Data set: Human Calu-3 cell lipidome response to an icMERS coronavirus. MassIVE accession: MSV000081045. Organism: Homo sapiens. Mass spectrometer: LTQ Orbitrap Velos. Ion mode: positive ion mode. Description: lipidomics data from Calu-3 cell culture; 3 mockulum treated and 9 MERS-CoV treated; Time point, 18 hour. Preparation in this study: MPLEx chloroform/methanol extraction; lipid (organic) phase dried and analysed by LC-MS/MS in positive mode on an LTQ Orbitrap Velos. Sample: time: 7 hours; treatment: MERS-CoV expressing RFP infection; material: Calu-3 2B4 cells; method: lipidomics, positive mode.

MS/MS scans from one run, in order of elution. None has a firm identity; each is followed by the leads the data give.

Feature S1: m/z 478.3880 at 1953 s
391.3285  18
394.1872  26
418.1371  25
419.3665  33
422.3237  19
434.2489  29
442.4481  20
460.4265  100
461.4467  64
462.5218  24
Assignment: Best ion formula, uncertain: C29H52NO4+. This scan alone may not settle the call. Some main peaks are unassigned, so the spectrum may be mixed.

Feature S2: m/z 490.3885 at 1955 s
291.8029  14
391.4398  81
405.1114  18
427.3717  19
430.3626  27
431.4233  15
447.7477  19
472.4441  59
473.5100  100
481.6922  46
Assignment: Best ion formula, uncertain: C30H52NO4+. Some main peaks are unassigned, so the spectrum may be mixed.

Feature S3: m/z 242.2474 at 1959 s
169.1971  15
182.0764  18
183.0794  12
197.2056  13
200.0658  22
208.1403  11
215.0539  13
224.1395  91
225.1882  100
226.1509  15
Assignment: Best ion formula, uncertain: C15H32NO+. This scan alone may not settle the call.

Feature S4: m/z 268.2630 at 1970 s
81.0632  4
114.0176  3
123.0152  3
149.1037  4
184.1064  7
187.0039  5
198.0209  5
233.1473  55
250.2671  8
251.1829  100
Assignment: Composition C17H34NO+; not identified further. This scan alone may not settle the call. Some main peaks are unassigned, so the spectrum may be mixed.

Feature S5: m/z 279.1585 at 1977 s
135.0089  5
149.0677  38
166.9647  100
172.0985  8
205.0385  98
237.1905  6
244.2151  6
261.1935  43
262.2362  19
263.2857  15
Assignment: Composition C16H23O4+; not identified further. This scan alone may not settle the call. Some main peaks are unassigned, so the spectrum may be mixed.

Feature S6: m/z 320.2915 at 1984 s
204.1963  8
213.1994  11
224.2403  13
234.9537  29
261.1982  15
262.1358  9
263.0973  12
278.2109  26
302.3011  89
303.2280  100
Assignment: Best ion formula, uncertain: C19H39NNaO+. This ion alone may not settle the call.

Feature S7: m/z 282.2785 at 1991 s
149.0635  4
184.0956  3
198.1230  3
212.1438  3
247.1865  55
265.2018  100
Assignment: Best ion formula, uncertain: C18H36NO+. Some main peaks are unassigned, so the spectrum may be mixed.

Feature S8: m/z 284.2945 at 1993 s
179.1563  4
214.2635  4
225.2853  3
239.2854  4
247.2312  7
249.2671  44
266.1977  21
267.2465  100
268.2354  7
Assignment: Best ion formula, uncertain: C18H38NO+.

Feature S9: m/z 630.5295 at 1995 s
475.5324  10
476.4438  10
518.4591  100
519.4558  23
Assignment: Likely inorganic or metal-containing ion. This scan alone may not settle the call. Estimated probability 0.78.

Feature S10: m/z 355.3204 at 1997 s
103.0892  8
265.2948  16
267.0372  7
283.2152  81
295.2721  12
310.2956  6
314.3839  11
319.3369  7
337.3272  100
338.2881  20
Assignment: Best ion formula, uncertain: C22H43O3+. This scan alone may not settle the call. Some main peaks are unassigned, so the spectrum may be mixed.

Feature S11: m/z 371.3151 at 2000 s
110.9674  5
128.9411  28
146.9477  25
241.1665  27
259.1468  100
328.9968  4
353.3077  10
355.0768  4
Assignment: Composition C22H43O4+; not identified further. This scan alone may not settle the call. Some main peaks are unassigned, so the spectrum may be mixed.

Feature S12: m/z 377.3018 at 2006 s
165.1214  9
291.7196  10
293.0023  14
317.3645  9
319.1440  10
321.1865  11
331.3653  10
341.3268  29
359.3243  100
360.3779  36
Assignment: Best ion formula, uncertain: C22H42NaO3+. This ion alone may not settle the call.

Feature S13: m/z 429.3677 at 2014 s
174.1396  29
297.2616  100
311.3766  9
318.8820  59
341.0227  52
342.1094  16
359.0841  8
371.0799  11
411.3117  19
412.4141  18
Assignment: Likely siloxane background ion. This scan alone may not settle the call. Estimated probability 0.93.

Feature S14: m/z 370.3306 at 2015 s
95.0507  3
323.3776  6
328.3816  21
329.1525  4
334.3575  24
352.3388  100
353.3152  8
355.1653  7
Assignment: Composition C22H44NO3+; not identified further. This scan alone may not settle the call. Some main peaks are unassigned, so the spectrum may be mixed.

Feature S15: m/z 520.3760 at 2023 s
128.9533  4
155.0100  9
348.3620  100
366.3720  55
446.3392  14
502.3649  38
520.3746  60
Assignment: Probably LPC O-19:2, C27H54NO6P, as [M+H]+. Estimated probability 0.81.
Peaks:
- 155.0100: C3H8O5P+
- 348.3620: C24H46N+
- 366.3720: C24H48NO+
- 446.3392: C24H49NO4P+ (loss of C3H6O2)
- 502.3649: C27H53NO5P+ (loss of H2O)
- 520.3746: precursor

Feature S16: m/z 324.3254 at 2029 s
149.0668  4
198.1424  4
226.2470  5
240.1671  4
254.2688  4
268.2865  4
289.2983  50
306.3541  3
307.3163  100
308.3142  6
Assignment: Best ion formula, uncertain: C21H42NO+. This scan alone may not settle the call. Some main peaks are unassigned, so the spectrum may be mixed.

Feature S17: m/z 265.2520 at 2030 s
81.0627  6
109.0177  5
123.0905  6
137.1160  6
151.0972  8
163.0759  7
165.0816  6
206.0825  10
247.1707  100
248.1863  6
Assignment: Best ion formula, uncertain: C18H33O+. This ion alone may not settle the call. Some main peaks are unassigned, so the spectrum may be mixed.

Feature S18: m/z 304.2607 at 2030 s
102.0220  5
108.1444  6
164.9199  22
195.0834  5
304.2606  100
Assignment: Composition C18H35NNaO+; not identified further. This ion alone may not settle the call.

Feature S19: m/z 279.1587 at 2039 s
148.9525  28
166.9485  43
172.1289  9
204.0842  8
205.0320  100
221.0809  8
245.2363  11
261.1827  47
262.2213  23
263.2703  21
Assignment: Composition C16H23O4+; not identified further. This scan alone may not settle the call. Some main peaks are unassigned, so the spectrum may be mixed.

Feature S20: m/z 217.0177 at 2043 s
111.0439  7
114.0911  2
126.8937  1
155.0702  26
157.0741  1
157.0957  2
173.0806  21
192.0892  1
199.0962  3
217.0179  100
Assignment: Small ions: 111.0439 C6H7O2+.

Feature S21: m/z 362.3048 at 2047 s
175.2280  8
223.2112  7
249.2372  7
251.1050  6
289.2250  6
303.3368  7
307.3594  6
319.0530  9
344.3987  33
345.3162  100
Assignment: Best ion formula, uncertain: C23H40NO2+. Some main peaks are unassigned, so the spectrum may be mixed.

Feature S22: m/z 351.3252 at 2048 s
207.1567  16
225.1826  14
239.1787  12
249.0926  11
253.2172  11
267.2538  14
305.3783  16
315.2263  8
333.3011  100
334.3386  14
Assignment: Composition C23H43O2+; not identified further. This scan alone may not settle the call. Some main peaks are unassigned, so the spectrum may be mixed.

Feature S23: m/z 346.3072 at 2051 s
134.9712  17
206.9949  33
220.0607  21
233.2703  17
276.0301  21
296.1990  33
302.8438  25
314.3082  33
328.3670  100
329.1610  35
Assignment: Best ion formula, uncertain: C21H41NNaO+. This ion alone may not settle the call.

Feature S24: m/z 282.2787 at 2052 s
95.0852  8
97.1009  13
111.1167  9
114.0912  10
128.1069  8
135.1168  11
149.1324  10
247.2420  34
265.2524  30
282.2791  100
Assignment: A weak lead: FA 18:1 amide, C18H35NO, [M+H]+. Estimated probability 0.61.
Peaks:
- 95.0852: C7H11+
- 97.1009: C7H13+
- 111.1167: C8H15+
- 114.0912: C6H12NO+
- 128.1069: C7H14NO+
- 135.1168: C10H15+
- 149.1324: C11H17+
- 247.2420: C18H31+ (loss of H2O + NH3)
- 265.2524: C18H33O+ (loss of NH3)
- 282.2791: precursor

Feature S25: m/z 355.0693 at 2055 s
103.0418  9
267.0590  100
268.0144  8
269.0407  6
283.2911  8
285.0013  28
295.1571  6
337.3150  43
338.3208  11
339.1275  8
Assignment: Likely siloxane background ion. This scan alone may not settle the call. Estimated probability 0.93.

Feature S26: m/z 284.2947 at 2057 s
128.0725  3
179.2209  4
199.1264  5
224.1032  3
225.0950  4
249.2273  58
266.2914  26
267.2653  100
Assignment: Best ion formula, uncertain: C18H38NO+.

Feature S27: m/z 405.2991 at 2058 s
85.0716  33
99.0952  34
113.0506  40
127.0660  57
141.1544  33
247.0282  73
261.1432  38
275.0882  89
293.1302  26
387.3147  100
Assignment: Best ion formula, uncertain: C25H41O4+. This scan alone may not settle the call. Some main peaks are unassigned, so the spectrum may be mixed.

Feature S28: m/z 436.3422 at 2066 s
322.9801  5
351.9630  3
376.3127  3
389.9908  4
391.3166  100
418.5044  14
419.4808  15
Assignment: Best ion formula, uncertain: C26H46NO4+. This scan alone may not settle the call. Some main peaks are unassigned, so the spectrum may be mixed.

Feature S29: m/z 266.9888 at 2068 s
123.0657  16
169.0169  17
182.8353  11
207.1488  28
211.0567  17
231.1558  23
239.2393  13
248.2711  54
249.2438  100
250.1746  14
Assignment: Likely inorganic or metal-containing ion. This scan alone may not settle the call. Estimated probability 0.78.

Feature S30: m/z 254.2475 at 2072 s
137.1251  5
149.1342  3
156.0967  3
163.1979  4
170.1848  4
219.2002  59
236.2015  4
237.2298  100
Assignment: Composition C16H32NO+; not identified further. This scan alone may not settle the call. Some main peaks are unassigned, so the spectrum may be mixed.
